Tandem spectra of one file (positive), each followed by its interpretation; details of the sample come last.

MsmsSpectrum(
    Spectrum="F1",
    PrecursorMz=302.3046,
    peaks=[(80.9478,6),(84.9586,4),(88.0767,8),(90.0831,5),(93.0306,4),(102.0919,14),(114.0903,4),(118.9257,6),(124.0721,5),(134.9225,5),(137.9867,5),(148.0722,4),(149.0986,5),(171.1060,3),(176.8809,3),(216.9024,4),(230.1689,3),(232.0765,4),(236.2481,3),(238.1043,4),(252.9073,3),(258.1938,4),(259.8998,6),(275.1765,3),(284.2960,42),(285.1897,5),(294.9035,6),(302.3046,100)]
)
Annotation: Tentative composition C18H40NO2+. RT = 5.1 min

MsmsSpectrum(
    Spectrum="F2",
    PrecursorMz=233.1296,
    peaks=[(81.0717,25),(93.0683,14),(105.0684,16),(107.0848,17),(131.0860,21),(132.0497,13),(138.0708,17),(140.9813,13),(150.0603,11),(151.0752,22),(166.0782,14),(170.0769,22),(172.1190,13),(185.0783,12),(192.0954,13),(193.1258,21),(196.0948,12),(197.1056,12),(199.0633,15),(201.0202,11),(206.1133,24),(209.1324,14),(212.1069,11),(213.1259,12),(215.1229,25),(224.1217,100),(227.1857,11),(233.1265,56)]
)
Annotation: Low-mass fragments fit 131.0860 C10H11+, 107.0848 C8H11+. RT = 4.9 min

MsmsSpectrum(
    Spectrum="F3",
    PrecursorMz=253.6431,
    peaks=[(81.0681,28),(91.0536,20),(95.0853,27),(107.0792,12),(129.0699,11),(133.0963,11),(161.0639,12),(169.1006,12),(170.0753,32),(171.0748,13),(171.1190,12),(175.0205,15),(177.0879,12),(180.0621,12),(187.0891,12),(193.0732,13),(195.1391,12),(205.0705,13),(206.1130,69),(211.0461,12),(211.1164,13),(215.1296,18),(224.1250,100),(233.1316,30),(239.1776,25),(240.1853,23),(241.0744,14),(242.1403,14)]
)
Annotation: Unassigned. RT = 4.9 min

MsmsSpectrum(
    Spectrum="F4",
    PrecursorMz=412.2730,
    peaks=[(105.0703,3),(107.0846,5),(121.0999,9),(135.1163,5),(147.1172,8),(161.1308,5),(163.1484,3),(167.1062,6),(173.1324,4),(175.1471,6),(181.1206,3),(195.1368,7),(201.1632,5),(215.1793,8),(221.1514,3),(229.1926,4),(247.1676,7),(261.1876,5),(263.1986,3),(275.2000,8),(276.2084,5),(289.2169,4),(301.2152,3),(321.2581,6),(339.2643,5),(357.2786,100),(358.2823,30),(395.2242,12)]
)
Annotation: Low-mass fragments fit 147.1172 C11H15+, 107.0846 C8H11+. RT = 6.0 min

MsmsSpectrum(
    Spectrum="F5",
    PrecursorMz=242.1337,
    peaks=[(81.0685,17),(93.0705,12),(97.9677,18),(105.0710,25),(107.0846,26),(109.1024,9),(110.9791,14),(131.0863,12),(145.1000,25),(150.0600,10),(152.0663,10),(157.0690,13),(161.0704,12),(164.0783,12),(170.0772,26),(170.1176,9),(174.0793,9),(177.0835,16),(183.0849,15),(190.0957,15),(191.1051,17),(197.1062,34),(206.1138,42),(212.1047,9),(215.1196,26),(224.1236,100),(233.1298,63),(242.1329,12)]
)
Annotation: Losses from the precursor: H2O to 224.1236. Low-mass fragments fit 93.0705 C7H9+. RT = 4.9 min

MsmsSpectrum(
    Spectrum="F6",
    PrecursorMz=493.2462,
    peaks=[(82.9416,6),(119.0829,6),(135.1131,6,"C5H15N2O2+"),(355.2690,6),(393.2101,7),(411.2165,11),(412.2165,5),(412.2447,7),(416.0238,5),(417.2411,5),(422.2503,5),(422.5069,6),(429.2323,16),(430.2246,8),(431.2809,32),(432.2820,24),(447.2385,77,"C26H31N4O3+ loss of CH2O2"),(447.7445,6),(448.2454,24,"C26H32N4O3+•"),(449.2391,7),(449.2953,15),(453.2587,11),(456.2608,5),(456.7545,12),(465.2519,100,"C26H33N4O4+ loss of CO"),(466.2515,20),(467.2554,11),(483.2612,21)]
)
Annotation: Tentative composition C27H33N4O5+. A better scan would help confirm this. RT = 4.9 min

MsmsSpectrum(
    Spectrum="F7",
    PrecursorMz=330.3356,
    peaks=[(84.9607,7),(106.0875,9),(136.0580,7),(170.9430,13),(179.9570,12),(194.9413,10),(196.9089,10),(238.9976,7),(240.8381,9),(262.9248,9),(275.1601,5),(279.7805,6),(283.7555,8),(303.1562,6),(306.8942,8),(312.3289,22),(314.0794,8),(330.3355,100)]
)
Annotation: Tentative composition C20H44NO2+. A better scan would help confirm this. RT = 5.8 min

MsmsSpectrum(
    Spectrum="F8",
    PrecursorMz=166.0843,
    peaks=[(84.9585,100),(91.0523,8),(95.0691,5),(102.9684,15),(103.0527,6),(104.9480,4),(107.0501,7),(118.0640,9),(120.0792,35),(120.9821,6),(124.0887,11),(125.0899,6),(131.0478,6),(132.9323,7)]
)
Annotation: Losses from the precursor: CH2O2 to 120.0792. RT = 5.7 min

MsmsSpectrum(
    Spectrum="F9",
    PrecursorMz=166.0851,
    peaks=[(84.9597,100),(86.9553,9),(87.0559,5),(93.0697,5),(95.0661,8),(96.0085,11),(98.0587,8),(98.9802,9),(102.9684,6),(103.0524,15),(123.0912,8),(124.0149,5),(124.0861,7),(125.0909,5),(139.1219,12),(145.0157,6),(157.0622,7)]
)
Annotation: Low-mass fragments fit 124.0861 C6H10N3+, 96.0085 C4H2NO2+, 87.0559 C3H7N2O+. RT = 5.4 min

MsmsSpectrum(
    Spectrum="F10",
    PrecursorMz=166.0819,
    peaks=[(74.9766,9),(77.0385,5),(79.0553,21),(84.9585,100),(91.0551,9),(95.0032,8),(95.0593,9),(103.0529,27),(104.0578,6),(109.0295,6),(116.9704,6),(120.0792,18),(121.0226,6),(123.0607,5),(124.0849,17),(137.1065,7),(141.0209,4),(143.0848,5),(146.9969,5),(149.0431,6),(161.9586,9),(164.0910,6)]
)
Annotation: Low-mass fragments fit 91.0551 C7H7+. RT = 5.6 min

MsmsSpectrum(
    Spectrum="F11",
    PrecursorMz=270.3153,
    peaks=[(84.0899,1),(84.9597,1),(85.1011,2,"C6H13+ loss of C12H27N"),(97.9908,2),(100.0759,1),(102.1276,2,"C6H16N+ loss of C12H24"),(102.9729,1),(134.9367,1),(136.0629,1),(160.9219,1),(175.0633,1),(178.8887,1),(184.2058,6,"C12H26N+ loss of C6H14"),(185.1029,1),(185.2098,1),(186.2221,26,"C12H28N+ loss of C6H12"),(187.2206,4),(207.9371,1),(250.9443,1),(262.0779,1),(270.3153,100,"precursor")]
)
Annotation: Composition C18H40N+; not identified further. A better scan would help confirm this. RT = 5.4 min

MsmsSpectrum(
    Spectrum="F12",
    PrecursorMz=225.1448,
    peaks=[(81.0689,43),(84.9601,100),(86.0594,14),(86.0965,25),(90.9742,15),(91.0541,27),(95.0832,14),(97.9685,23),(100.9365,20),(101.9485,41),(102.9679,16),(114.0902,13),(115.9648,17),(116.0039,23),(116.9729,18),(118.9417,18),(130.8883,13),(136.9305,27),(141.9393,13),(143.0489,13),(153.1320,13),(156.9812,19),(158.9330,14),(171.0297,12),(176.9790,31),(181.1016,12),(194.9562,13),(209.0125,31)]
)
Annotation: Low-mass fragments fit 86.0965 C5H12N+. Commonly read as 86.0965 (leucine or isoleucine immonium), though other structures fit. RT = 5.3 min

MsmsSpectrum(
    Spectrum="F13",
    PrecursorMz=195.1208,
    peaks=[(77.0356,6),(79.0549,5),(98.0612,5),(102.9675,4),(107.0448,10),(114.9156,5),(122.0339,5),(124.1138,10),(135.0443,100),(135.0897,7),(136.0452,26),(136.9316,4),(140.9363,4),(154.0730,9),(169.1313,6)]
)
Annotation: Composition C11H16NO2+; not identified further. What was isolated is the M+1 isotope of that ion. RT = 5.7 min

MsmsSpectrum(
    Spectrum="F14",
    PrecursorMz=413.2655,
    peaks=[(80.9484,11),(114.9170,10),(115.9630,8),(117.0674,8),(119.0852,97,"C9H11+"),(132.0787,11),(135.0828,6),(153.0913,5,"C9H13O2+"),(158.9046,9),(166.9340,7),(188.9160,13),(197.1356,6),(216.0640,10),(256.9501,6),(262.9117,7),(268.8349,5),(307.1164,9),(319.0974,6),(332.1001,18),(371.1494,6),(375.0229,5),(388.9710,9),(396.2575,15),(413.2646,100,"precursor")]
)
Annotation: Tentatively 7alpha-hydroxy-3-oxo-5beta-cholan-24-oate, CC(CCC(=O)O)C1CCC2C3C(O)CC4CC(=O)CCC4(C)C3CCC12C or a related isomer (C24H38O4, [M+Na]+). A better scan would help confirm this. RT = 5.7 min.
Chance of each structure for C24H38O4 [M+Na]+: 7alpha-hydroxy-3-oxo-5beta-cholan-24-oate, CC(CCC(=O)O)C1CCC2C3C(O)CC4CC(=O)CCC4(C)C3CCC12C (19%); CC(CCC(=O)O)C1CCC2C3CC(=O)C4CC(O)CCC4(C)C3CCC12C (12%); Apocholic acid, CC(CCC(=O)O)C1CCC2=C3CCC4CC(O)CCC4(C)C3CC(O)C21C (10%); 3beta-Hydroxy-11-oxo-5beta-cholan-24-oic Acid, CC(CCC(=O)O)C1CCC2C3CCC4CC(O)CCC4(C)C3C(=O)CC12C (5%); something else (54%)

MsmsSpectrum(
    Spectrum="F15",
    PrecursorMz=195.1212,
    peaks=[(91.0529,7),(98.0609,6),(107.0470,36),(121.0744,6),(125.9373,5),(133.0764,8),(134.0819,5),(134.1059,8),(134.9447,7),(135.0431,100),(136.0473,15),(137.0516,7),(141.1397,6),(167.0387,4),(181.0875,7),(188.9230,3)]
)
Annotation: Composition C11H16NO2+; not identified further. What was isolated is the M+1 isotope of that ion. RT = 5.2 min

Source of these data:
Source: Cutibacterium acnes
Mass spectrometer: maXis
Run details: material: bacterial culture; medium: reinforced clostridial medium with bile salts; extract: methanol; time: 72 h anaerobic incubation; strain: Propionibacterium acnes HL043PA2; method: polar C18 reverse phase, positive ESI, maXis Q-ToF
Dataset: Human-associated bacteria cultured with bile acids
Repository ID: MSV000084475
